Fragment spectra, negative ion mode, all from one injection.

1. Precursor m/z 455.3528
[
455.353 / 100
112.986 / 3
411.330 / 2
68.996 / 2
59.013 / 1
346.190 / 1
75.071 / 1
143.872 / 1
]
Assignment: Best ion formula, uncertain: C30H47O3-. Energy setting: 27.5.

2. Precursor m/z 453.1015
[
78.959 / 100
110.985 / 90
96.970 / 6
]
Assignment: Best ion formula, uncertain: C13H26O15P-. Confidence 0.69. Energy setting: 27.5.
Peak assignments: 110.985 CH4O4P- | 96.970 H2O4P- | 78.959 O3P-

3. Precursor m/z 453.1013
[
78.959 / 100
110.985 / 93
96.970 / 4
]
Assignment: Best ion formula, uncertain: C13H26O15P-. Confidence 0.69. Energy setting: 27.5.
Peak assignments: 110.985 CH4O4P- | 96.970 H2O4P- | 78.959 O3P-

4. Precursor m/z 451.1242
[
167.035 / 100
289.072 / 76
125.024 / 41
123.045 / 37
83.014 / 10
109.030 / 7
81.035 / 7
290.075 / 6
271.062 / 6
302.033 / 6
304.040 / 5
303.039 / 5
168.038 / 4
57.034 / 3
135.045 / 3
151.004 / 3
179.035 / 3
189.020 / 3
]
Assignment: [M-H]- of C21H24O11; a weak lead is Sieboldin, O=C(CCc1ccc(O)c(O)c1)c1c(O)cc(OC2OC(CO)C(O)C(O)C2O)cc1O or something close to it. Class: Flavonoids. Confidence 0.52. Energy setting: 27.5.
Peak assignments: 289.072 C15H13O6- | 271.062 C15H11O5- | 167.035 C8H7O4- | 125.024 C6H5O3- | 123.045 C7H7O2- | 109.030 C6H5O2- | 83.014 C4H3O2- | 81.035 C5H5O-

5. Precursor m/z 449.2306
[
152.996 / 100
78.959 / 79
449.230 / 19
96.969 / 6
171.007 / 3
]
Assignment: A weak lead: LPA 18:2;O, C21H39O8P, [M-H]-. Confidence 0.94. Energy setting: 27.5.
Peak assignments: 449.230 C21H38O8P- precursor | 152.996 C3H6O5P- | 96.969 H2O4P- | 78.959 O3P-

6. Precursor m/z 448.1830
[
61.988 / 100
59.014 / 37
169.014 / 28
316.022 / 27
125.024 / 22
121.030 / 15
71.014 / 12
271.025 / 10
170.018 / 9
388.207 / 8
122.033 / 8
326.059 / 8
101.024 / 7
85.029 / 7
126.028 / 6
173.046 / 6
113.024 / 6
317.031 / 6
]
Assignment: Candidate ion formulas, none certain: C19H30NO11-, score 0.80. Under C19H30NO11-: fragment formulas: 173.046 C7H9O5-, 169.014 C7H5O5-, 125.024 C6H5O3-, 121.030 C7H5O2-, 113.024 C5H5O3-, 101.024 C4H5O3-, 85.029 C4H5O2-, 71.014 C3H3O2-, 59.014 C2H3O2-. Energy setting: 27.5.

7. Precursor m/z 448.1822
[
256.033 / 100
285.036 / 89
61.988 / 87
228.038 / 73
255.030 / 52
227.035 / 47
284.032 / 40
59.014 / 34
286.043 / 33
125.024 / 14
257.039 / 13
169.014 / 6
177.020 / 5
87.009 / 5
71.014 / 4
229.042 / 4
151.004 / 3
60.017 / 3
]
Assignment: Small ions: 125.024 C6H5O3-, 59.014 C2H3O2-. Energy setting: 27.5.

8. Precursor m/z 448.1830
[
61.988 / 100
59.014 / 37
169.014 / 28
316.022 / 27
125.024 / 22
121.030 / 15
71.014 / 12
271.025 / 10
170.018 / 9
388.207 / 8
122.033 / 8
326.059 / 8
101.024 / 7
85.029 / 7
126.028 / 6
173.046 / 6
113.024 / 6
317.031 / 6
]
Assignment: Candidate ion formulas, none certain: C19H30NO11-, score 0.80. Under C19H30NO11-: fragments: 173.046 C7H9O5-, 169.014 C7H5O5-, 125.024 C6H5O3-, 121.030 C7H5O2-, 113.024 C5H5O3-, 101.024 C4H5O3-, 85.029 C4H5O2-, 71.014 C3H3O2-, 59.014 C2H3O2-. Energy setting: 27.5.

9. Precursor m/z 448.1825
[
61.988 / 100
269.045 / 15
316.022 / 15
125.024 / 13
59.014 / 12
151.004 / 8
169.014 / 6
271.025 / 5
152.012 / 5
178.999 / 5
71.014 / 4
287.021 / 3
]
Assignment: Small ions: 125.024 C6H5O3-, 59.014 C2H3O2-. Energy setting: 27.5.

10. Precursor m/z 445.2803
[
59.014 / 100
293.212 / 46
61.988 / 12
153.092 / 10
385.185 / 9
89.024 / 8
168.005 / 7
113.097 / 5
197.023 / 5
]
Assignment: Small ions: 113.097 C7H13O-, 89.024 C3H5O3-, 59.014 C2H3O2-. Energy setting: 27.5.

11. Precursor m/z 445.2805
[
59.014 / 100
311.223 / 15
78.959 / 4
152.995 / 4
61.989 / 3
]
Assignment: Best ion formula, uncertain: C23H41O8-. Confidence 0.73. Energy setting: 27.5.
Peak assignments: 311.223 C18H31O4- | 59.014 C2H3O2-

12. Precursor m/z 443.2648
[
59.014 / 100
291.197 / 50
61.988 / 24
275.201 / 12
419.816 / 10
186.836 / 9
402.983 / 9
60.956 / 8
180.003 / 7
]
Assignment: Best ion formula, uncertain: C23H39O8-. Confidence 0.53. Energy setting: 27.5.
Peak assignments: 291.197 C18H27O3- | 59.014 C2H3O2-

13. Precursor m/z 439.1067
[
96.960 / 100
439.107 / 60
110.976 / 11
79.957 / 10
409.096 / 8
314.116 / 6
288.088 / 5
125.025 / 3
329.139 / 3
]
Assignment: Ion C20H23O9S-, likely [M-H]- of C20H24O9S; structure open. Confidence 0.89. Energy setting: 27.5.
Peak assignments: 439.107 C20H23O9S- precursor | 409.096 C19H21O8S- | 110.976 CH3O4S- | 96.960 HO4S-
Ranked candidates for C20H24O9S [M-H]-: COc1cc(CC2COC(c3ccc(O)c(OC)c3)C2COS(=O)(=O)O)ccc1O (in silico) (13%) | COc1cc(C2c3cc(O)c(OC)cc3CC(CO)C2COS(=O)(=O)O)ccc1O (5%) | none of these (82%)

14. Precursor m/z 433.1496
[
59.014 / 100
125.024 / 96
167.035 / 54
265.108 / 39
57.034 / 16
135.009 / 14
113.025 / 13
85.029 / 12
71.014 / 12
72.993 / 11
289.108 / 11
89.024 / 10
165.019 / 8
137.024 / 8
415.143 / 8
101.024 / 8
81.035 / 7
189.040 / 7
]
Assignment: Best ion formula, uncertain: C22H25O9-. Confidence 0.76. Energy setting: 27.5.
Peak assignments: 289.108 C16H17O5- | 265.108 C14H17O5- | 189.040 C7H9O6- | 167.035 C8H7O4- | 165.019 C8H5O4- | 137.024 C7H5O3- | 125.024 C6H5O3- | 113.025 C5H5O3- | 101.024 C4H5O3- | 89.024 C3H5O3- | 85.029 C4H5O2- | 81.035 C5H5O- | 72.993 C2HO3- | 71.014 C3H3O2- | 59.014 C2H3O2- | 57.034 C3H5O-

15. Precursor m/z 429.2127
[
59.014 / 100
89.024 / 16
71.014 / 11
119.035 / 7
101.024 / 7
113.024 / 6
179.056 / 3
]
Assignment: Ion C21H33O9-, likely [M-H]- of C21H34O9; structure open. Confidence 0.74. Energy setting: 27.5.
Peak assignments: 119.035 C4H7O4- | 113.024 C5H5O3- | 101.024 C4H5O3- | 89.024 C3H5O3- | 71.014 C3H3O2- | 59.014 C2H3O2-

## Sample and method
Species named by the depositors: Calliandra haematocephala
Acquired on: Q Exactive
Study: Reference metabolome of Calliandra haematocephala, several tissues, redundant spectra removed
